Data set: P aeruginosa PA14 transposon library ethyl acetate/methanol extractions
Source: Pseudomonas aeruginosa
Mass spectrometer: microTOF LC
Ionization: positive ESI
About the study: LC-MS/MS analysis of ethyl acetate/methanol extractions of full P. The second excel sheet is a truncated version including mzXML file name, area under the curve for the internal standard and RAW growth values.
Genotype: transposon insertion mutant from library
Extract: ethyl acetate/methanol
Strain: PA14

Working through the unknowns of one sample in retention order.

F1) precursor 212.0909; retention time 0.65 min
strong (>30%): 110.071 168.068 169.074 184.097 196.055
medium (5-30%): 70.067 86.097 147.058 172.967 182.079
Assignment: Ion formula probably C13H11N2O+. What was isolated is the M+1 isotope of that ion.

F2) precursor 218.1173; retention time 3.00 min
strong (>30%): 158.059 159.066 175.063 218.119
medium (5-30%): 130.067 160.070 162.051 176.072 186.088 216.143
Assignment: Ion formula probably C13H16NO2+. This scan alone may not settle the call.

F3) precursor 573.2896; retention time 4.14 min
strong (>30%): 286.183 [C18H24NO2+] 298.141
medium (5-30%): 299.141 344.079
weak (<5%): 70.068 84.087 109.098 314.216 315.233 [C21H31O2+] 428.227
Assignment: Ion C32H42N2NaO6+, likely [2M+Na]+ of C16H21NO3; structure open. Another ion of the same compound would help confirm this. (p = 0.70)

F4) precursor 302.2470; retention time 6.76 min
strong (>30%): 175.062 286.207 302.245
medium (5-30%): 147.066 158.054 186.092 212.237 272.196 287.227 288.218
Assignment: Ion formula probably C20H32NO+. This scan alone may not settle the call. Some main peaks are unassigned, so the spectrum may be mixed.
